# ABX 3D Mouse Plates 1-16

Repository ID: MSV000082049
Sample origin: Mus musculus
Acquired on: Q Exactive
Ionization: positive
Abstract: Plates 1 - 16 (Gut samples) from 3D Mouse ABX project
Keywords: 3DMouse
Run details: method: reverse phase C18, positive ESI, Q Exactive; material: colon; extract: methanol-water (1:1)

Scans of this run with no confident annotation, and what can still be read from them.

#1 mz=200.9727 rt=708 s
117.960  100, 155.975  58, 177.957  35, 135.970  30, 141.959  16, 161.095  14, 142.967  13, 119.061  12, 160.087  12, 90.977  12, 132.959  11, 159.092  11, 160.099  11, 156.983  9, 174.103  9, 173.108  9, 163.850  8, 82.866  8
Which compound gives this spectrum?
Likely inorganic or metal-containing ion.

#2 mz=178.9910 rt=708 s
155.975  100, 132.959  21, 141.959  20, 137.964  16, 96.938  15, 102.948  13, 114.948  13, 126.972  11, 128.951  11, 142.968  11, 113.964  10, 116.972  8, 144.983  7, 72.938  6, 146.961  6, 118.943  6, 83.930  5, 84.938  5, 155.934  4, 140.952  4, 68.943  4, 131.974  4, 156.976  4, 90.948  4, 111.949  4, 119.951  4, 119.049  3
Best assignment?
Likely inorganic or metal-containing ion.

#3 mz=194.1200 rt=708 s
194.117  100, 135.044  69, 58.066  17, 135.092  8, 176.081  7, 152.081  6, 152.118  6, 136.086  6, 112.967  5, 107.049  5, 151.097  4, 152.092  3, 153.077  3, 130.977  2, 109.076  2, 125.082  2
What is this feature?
Low-mass fragments fit 58.066 C3H8N+. No confident formula. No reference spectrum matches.

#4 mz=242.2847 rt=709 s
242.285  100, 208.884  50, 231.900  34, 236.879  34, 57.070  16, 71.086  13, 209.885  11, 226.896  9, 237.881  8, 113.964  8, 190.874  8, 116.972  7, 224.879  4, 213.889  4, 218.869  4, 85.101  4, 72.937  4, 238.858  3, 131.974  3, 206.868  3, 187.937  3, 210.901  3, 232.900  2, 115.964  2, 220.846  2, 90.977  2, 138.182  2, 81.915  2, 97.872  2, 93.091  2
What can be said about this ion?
Tentative composition C16H36N+.

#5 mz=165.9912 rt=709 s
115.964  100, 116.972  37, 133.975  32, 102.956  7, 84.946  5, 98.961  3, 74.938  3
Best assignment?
Likely inorganic or metal-containing ion.

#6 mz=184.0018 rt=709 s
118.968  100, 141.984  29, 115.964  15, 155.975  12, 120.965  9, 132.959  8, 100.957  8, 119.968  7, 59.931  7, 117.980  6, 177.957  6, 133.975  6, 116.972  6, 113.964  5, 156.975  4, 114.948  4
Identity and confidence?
Likely inorganic or metal-containing ion.

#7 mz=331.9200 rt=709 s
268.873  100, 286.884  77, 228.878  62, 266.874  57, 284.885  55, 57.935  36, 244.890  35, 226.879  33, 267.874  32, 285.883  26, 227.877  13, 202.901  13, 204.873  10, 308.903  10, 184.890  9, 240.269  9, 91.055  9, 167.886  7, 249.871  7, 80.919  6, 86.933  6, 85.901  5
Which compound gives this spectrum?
Likely inorganic or metal-containing ion.

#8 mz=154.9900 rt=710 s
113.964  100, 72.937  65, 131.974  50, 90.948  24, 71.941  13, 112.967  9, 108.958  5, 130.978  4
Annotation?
Likely inorganic or metal-containing ion.

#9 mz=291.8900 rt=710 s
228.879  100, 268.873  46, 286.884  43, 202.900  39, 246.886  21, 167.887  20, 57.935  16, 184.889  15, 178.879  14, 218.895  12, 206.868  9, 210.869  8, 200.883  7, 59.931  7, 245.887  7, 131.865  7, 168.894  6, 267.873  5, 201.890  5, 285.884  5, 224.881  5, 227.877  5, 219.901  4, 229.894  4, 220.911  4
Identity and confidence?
Likely inorganic or metal-containing ion.

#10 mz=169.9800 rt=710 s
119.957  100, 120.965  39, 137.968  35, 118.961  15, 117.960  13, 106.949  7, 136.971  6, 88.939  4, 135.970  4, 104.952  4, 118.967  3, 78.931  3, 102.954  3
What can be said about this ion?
Likely inorganic or metal-containing ion.

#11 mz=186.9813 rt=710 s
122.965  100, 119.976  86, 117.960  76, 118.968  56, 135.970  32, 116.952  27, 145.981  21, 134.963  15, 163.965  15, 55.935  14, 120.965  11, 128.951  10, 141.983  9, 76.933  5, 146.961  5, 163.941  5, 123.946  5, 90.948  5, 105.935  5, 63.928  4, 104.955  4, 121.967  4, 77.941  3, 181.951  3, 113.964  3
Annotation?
Likely inorganic or metal-containing ion.

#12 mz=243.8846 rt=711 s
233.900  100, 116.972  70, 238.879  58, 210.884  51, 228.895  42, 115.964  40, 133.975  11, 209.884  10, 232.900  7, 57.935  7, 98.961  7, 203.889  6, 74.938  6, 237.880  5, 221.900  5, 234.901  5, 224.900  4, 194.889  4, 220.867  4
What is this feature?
Likely inorganic or metal-containing ion.

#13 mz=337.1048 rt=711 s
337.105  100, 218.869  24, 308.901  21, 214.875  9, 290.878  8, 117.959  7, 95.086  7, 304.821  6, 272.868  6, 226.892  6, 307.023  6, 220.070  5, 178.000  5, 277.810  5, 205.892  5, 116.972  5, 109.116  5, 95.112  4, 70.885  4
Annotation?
Tentative composition C18H18NaO5+. This spectrum alone may not be enough to confirm it.

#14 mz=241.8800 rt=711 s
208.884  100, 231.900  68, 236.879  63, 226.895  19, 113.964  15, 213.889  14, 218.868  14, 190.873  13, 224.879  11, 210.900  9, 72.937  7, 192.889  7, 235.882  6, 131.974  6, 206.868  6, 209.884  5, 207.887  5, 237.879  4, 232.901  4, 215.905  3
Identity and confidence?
Likely inorganic or metal-containing ion.

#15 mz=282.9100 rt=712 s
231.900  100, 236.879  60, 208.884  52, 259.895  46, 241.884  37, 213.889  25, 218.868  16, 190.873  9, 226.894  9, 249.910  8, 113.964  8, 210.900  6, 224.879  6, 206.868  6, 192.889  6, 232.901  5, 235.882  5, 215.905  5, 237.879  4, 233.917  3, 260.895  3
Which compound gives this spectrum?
Likely inorganic or metal-containing ion.

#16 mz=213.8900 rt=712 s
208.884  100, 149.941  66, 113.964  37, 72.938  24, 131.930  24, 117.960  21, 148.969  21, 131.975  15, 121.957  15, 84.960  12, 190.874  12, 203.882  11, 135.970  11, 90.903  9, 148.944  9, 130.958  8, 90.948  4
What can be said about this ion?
Likely inorganic or metal-containing ion.
